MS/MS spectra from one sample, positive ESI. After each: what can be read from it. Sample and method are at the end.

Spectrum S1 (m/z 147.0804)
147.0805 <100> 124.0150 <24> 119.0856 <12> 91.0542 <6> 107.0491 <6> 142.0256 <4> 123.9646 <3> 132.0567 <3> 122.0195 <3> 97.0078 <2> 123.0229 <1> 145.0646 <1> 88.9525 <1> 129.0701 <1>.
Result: The ion is C10H11O+. Eluted at 3.6 min.

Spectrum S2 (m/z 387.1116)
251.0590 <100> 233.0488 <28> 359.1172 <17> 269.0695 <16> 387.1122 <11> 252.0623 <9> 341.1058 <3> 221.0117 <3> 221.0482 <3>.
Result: Formula candidates: C17H23O8S+ 0.56. The first would be C17H22O8S as [M+H]+. Assuming C17H23O8S+: main product ions: 359.1172 C16H23O7S+, 269.0695 C9H17O7S+, 251.0590 C9H15O6S+, 233.0488 C9H13O5S+. Neutral losses: CO to 359.1172. Eluted at 3.6 min.

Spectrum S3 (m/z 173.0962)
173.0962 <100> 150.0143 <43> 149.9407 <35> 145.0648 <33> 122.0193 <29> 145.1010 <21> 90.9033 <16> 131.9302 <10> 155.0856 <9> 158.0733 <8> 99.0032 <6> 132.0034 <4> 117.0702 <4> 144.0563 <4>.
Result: The ion is C12H13O+. Eluted at 3.6 min.

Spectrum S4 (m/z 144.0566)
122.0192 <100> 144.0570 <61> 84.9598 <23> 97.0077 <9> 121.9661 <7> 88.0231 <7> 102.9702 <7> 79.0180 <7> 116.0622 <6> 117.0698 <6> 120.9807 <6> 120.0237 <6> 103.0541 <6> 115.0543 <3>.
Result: Unassigned. Eluted at 3.7 min.

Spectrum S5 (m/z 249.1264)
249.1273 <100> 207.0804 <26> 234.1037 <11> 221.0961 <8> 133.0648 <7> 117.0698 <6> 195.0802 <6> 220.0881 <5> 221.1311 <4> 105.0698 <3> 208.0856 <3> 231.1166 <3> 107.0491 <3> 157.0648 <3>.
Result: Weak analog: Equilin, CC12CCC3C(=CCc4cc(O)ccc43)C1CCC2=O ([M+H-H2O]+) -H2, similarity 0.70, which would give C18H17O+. Formula candidates: C18H17O+ 0.84; C10H21N2O3S+ 0.16. Assuming C18H17O+: fragments: 231.1166 C18H15+, 221.0961 C16H13O+, 207.0804 C15H11O+, 195.0802 C14H11O+, 157.0648 C11H9O+, 133.0648 C9H9O+, 117.0698 C9H9+, 107.0491 C7H7O+, 105.0698 C8H9+. Neutral losses: H2O to 231.1166, CO to 221.1311, C2H4 to 221.0961, C3H6 to 207.0804. Eluted at 3.7 min.

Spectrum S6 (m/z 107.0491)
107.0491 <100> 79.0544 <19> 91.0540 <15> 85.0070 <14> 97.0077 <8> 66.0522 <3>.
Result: The ion is C7H7O+. Eluted at 4.0 min.

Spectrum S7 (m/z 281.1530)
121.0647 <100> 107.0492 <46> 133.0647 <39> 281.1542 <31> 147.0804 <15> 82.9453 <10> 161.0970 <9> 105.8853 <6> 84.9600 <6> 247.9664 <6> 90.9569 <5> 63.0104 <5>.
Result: Ion formula probably C19H21O2+. Estimated probability 0.88. Eluted at 4.1 min.
Peak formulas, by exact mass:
- m/z 281.1542 precursor
- m/z 161.0970 C11H13O+ loss of C8H8O
- m/z 147.0804 C10H11O+ loss of C9H10O
- m/z 133.0647 C9H9O+ loss of C10H12O
- m/z 121.0647 C8H9O+ loss of C11H12O
- m/z 107.0492 C7H7O+ loss of C12H14O

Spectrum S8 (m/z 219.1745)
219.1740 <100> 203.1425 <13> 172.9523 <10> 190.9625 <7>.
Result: The ion is C15H23O+. Eluted at 4.3 min.

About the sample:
Mass spectrometer: Q Exactive
Preparation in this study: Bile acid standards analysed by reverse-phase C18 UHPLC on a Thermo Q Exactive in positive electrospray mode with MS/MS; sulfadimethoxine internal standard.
Sample metadata: run type: standard; method: C18 reverse phase, positive ESI, Q Exactive
Study: ONR Primary Bile acids
Accession: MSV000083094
